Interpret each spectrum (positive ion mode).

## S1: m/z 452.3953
strong (>30%): 435.3666 [C24H51O6+ (NH3 lost)]
medium (5-30%): 452.3957 [C24H54NO6+ precursor] 436.3715 239.1480 [C10H23O6+] 133.0840 89.0596
weak (<5%): 444.7205 441.3825 437.3752 435.2871 421.2898 416.3170 330.3110 329.2972 329.2759 285.2810 277.1035 241.2498 222.1469 201.1504 195.1228 178.1211 177.1119 143.0894 109.0623 108.0899 97.0617 83.0893
Call: [M+NH4]+ of C24H50O6; a weak lead is CCCCCCCCCCCCCCOCCOCCOCCOCCOCCO or something close to it. Elutes at 435 s.
Structure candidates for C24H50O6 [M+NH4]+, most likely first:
- CCCCCCCCCCCCCCOCCOCCOCCOCCOCCO, p=0.64
- none of these, p=0.36

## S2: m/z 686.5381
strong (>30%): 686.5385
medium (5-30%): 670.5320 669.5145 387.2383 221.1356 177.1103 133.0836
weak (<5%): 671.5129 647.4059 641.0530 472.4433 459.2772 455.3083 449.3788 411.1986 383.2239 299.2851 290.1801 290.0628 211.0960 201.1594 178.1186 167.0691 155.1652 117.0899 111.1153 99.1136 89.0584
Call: Best ion formula, uncertain: C35H76NO11+. A better scan would help confirm this. Elutes at 447 s.

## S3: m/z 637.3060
strong (>30%): 637.3060 [C33H51O8P2+ precursor] 581.2441 [C29H43O8P2+ (C4H8 lost)]
medium (5-30%): 582.2402 525.1830 [C25H35O8P2+] 393.0855 [C15H23O8P2+] 337.0236 239.0465 [C11H12O4P+]
weak (<5%): 635.4434 635.3928 634.4555 583.2495 526.1938 470.1319 469.1239 433.3103 394.0892 338.0174 331.1711 260.9922 [C5H11O8P2+] 240.0507 235.0924 227.0548 221.1403 213.1103 199.1237 195.1088 175.1327 159.0774
Call: Best ion formula, uncertain: C33H51O8P2+. Elutes at 443 s.
Structure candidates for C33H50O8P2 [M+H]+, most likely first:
- CC(C)(C)c1ccc(OP2(=O)OCC3(CO2)COP(=O)(Oc2ccc(C(C)(C)C)cc2C(C)(C)C)OC3)c(C(C)(C)C)c1, p=0.47
- none of these, p=0.53

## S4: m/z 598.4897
strong (>30%): 598.4880 [C31H68NO9+ precursor] 581.4658 [C31H65O9+ (NH3 lost)]
medium (5-30%): 582.4734 371.2267 [C16H35O9+] 177.1125 133.0860 89.0593
weak (<5%): 595.2983 583.4689 449.3837 [C25H53O6+] 372.2525 368.2832 343.3263 327.2002 [C14H31O8+] 299.2985 283.1616 255.2761 241.1943 [C18H25+] 235.0077 228.1428 221.1391 213.1627 [C16H21+] 211.2482 141.1637 [C10H21+] 126.0808 111.1140 109.0775 87.0448 [C4H7O2+]
Call: Likely formula C31H64O9 ([M+NH4]+, ion C31H68NO9+). Elutes at 449 s.
Structure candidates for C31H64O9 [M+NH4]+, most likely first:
- CCCCCCCCCCCCCCCOCCOCCOCCOCCOCCOCCOCCOCCO, p=0.51
- none of these, p=0.49

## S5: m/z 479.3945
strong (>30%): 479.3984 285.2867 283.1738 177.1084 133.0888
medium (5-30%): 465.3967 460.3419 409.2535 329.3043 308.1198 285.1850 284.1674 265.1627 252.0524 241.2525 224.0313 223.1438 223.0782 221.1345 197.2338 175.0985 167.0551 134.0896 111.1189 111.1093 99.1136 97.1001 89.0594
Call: By mass alone: 97.1001 C7H13+, 89.0594 C4H9O2+. Elutes at 434 s.

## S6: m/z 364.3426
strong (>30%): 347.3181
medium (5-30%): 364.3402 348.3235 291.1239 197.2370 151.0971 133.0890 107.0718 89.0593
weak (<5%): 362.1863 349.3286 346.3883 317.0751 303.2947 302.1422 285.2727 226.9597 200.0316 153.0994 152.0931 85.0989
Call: Composition C20H46NO4+; not identified further. Another ion of the same compound would help confirm this. Elutes at 437 s.

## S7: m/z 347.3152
strong (>30%): 347.3141 [C20H43O4+ precursor] 151.0957 [C6H15O4+] 89.0592
medium (5-30%): 331.2799 286.2792 285.2832 197.2294 174.1264 165.1605 152.1034 133.0855 125.1318 [C9H17+] 107.0690 [C4H11O3+] 103.0748 [C5H11O2+] 100.1191
Call: [M+H]+ of C20H42O4; a weak lead is 2-[2-(2-tetradecoxyethoxy)ethoxy]ethanol, CCCCCCCCCCCCCCOCCOCCOCCO or something close to it. Elutes at 437 s.
Structure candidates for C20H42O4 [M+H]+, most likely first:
- 2-[2-(2-tetradecoxyethoxy)ethoxy]ethanol, CCCCCCCCCCCCCCOCCOCCOCCO, p=0.59
- none of these, p=0.41

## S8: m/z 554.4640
strong (>30%): 554.4628 [C29H64NO8+ precursor] 537.4378 [C29H61O8+ (NH3 lost)]
medium (5-30%): 538.4374 343.3221 327.2050 177.1121 133.0862
weak (<5%): 539.4429 449.3893 379.2043 371.1154 349.2746 345.3194 299.2950 [C19H39O2+] 285.0126 284.1711 283.1770 256.2746 239.1502 [C10H23O6+] 238.2355 195.1190 162.1212 141.1621 117.0913 113.1354 102.0655 97.1003 [C7H13+] 89.0617
Call: [M+NH4]+ of C29H60O8; a weak lead is CCCCCCCCCCCCCCCOCCOCCOCCOCCOCCOCCOCCO or something close to it. Elutes at 450 s.
Structure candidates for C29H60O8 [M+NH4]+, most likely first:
- CCCCCCCCCCCCCCCOCCOCCOCCOCCOCCOCCOCCO, p=0.64
- none of these, p=0.36

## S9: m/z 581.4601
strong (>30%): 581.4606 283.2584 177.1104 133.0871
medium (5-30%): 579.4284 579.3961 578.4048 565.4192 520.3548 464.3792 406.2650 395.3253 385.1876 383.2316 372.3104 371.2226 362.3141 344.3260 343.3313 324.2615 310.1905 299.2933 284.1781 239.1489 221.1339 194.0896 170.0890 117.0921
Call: Best ion formula, uncertain: C31H65O9+. Elutes at 450 s.

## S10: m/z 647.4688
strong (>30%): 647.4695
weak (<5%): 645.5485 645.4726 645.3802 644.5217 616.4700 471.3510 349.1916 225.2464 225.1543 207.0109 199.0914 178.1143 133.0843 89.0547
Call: Best ion formula, uncertain: C33H68NaO10+. Another ion of the same compound would help confirm this. Elutes at 448 s.

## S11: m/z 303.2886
strong (>30%): 107.0704 [C4H11O3+]
medium (5-30%): 301.1360 283.1121 226.1683 223.0493 141.1640 [C10H21+] 108.0792 89.0569
weak (<5%): 109.1297
Call: Best ion formula, uncertain: C18H39O3+. Elutes at 438 s.
Structure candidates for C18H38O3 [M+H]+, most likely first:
- 2-(2-tetradecoxyethoxy)ethanol, CCCCCCCCCCCCCCOCCOCCO, p=0.20
- 2-(2-tetradecan-7-yloxyethoxy)ethanol, CCCCCCCC(CCCCCC)OCCOCCO, p=0.05
- 2-(2-tetradecan-4-yloxyethoxy)ethanol, CCCCCCCCCCC(CCC)OCCOCCO, p=0.03
- none of these, p=0.72

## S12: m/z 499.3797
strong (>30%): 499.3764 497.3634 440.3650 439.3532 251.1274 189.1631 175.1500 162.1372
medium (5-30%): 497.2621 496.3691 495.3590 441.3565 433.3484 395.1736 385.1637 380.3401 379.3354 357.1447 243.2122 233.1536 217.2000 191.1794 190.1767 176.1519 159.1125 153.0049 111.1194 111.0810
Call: Best ion formula, uncertain: C32H51O4+. Elutes at 449 s.

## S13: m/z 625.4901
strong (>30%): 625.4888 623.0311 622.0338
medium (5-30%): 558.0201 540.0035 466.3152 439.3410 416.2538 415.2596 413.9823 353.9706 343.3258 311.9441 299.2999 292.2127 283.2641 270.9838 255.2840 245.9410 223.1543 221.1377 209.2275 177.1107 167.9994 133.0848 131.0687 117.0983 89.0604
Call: Best ion formula, uncertain: C33H69O10+. Another ion of the same compound would help confirm this. Much of the strong signal is not assigned to this ion. Elutes at 448 s.

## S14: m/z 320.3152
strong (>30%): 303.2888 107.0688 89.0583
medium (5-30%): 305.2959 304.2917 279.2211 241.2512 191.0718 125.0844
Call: Best ion formula, uncertain: C18H42NO3+. A better scan would help confirm this. Elutes at 439 s.

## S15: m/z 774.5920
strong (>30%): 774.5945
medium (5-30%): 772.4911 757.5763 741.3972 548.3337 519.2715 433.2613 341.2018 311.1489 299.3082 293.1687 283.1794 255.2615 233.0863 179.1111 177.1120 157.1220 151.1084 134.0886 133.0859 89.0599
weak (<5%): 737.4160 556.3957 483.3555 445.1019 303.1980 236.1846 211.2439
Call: Best ion formula, uncertain: C39H84NO13+. A better scan would help confirm this. Elutes at 445 s.

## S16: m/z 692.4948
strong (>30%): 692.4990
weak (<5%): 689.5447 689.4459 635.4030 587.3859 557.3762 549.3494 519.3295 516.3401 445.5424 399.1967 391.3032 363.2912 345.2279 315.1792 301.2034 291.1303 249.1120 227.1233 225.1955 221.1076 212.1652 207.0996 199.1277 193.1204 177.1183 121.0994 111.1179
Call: Best ion formula, uncertain: C34H71NNaO11+. Another ion of the same compound would help confirm this. Elutes at 447 s.

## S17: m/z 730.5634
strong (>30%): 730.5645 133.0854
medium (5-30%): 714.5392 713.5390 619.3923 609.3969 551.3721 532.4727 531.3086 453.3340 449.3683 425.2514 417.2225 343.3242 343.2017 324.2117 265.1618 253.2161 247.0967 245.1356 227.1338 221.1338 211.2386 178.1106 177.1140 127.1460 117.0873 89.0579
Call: Best ion formula, uncertain: C37H80NO12+. A better scan would help confirm this. Elutes at 445 s.

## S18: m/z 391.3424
strong (>30%): 391.3434 [C22H47O5+ precursor] 195.1227 [C8H19O5+] 133.0843
medium (5-30%): 241.2580 206.9870 177.1118 117.0882 99.1164 [C7H15+] 89.0581 83.0847 [C6H11+]
weak (<5%): 329.3084 293.1870 281.1987 224.1562 196.1217 151.0940 123.0819 90.0645 89.8735
Call: Likely formula C22H46O5 ([M+H]+, ion C22H47O5+). A better scan would help confirm this. Elutes at 437 s.
Structure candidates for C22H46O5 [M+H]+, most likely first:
- 2-[2-[2-(2-tetradecoxyethoxy)ethoxy]ethoxy]ethanol, CCCCCCCCCCCCCCOCCOCCOCCOCCO, p=0.47
- none of these, p=0.53

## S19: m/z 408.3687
strong (>30%): 391.3417 [C22H47O5+ (NH3 lost)]
medium (5-30%): 392.3435 195.1233 [C8H19O5+] 134.0900
weak (<5%): 408.3727 [C22H50NO5+ precursor] 406.1251 394.3542 393.3625 389.6959 389.2488 366.2093 347.3275 285.2763 223.1053 209.1131 196.1297 178.1132 177.1145 151.0927 133.0811 113.1281 109.0653 89.0587
Call: Likely formula C22H46O5 ([M+NH4]+, ion C22H50NO5+). A better scan would help confirm this. Elutes at 436 s.
Structure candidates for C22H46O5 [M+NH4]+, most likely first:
- 2-[2-[2-(2-tetradecoxyethoxy)ethoxy]ethoxy]ethanol, CCCCCCCCCCCCCCOCCOCCOCCOCCO, p=0.33
- none of these, p=0.67

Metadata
Source: Homo sapiens
MS platform: maXis
Preparation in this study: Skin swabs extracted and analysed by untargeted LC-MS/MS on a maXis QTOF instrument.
Material: skin swab
Clinical group: healthy
Data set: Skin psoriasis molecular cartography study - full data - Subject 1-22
